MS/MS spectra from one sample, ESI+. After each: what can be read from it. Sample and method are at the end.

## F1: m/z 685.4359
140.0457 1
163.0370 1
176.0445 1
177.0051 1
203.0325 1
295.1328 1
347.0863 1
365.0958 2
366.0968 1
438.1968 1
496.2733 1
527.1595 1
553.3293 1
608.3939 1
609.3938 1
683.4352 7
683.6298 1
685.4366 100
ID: Ion formula C42H63NaO4P+; adduct and structure open. This ion alone may not settle the call. tR 506 s.

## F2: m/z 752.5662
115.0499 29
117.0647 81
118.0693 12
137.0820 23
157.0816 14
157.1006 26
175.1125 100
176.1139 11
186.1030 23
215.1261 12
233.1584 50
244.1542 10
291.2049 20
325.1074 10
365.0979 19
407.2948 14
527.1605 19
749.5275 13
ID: Fragments with one fitting formula: 157.1006 C12H13+, 115.0499 C4H7N2O2+. tR 411 s.

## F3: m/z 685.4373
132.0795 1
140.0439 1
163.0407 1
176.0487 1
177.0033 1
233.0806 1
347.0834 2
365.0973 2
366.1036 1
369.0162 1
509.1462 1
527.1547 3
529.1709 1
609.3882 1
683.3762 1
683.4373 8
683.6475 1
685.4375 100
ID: Tentative composition C42H63NaO4P+. This ion alone may not settle the call. tR 504 s.

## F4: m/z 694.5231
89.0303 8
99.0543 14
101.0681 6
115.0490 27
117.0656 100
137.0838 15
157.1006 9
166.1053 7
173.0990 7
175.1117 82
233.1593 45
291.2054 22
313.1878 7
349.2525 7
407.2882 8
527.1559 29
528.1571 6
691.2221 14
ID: Fragments with one fitting formula: 157.1006 C12H13+, 117.0656 C4H9N2O2+. tR 393 s.

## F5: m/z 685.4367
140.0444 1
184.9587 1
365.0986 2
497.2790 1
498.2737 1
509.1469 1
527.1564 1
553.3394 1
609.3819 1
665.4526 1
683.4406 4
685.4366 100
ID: Ion formula C42H63NaO4P+; adduct and structure open. This ion alone may not settle the call. tR 508 s.

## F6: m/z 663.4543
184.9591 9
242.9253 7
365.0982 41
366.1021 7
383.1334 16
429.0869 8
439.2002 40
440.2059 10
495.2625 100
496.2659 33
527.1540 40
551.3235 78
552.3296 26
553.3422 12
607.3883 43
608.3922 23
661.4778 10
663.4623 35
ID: Tentatively Tris(2,4-di-tert-butylphenyl)phosphate, CC(C)(C)c1ccc(OP(=O)(Oc2ccc(C(C)(C)C)cc2C(C)(C)C)Oc2ccc(C(C)(C)C)cc2C(C)(C)C)c(C(C)(C)C)c1 (C42H63O4P, [M+H]+). tR 508 s.

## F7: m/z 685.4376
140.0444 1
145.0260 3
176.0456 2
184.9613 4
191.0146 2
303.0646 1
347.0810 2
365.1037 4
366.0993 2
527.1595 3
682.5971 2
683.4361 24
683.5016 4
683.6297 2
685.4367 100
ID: Tentative composition C42H63NaO4P+. This ion alone may not settle the call. tR 503 s.

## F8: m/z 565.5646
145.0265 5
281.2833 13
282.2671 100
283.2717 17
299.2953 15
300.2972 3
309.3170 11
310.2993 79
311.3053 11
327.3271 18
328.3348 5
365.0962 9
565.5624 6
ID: Ranked ion formulas (unconfirmed): C36H73N2O2+ 0.12. tR 436 s.

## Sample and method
Mass spectrometer: impact HD
Study design: Amycolatopsis sp. AA4 was grown on ISP2 agar and extracted to profile its metabolites by LC-MS/MS. Culture extracts are run alongside uninoculated medium controls, analysis blanks and pooled QC samples.
Preparation in this study: Culture on ISP2 agar 4 days, extracted with 50% MeOH/water, freeze-dried and resuspended; UltiMate 3000 UPLC, Kinetex 1.7 um C18 column, Bruker Maxis Impact Q-TOF, ESI positive.
Extract: 50% methanol in water
Medium: ISP2 agar
Run type: medium control
Method: C18 reversed phase, positive ESI, Q-TOF (impact HD)
Study: Amycolatopsis sp AA4 - small dataset
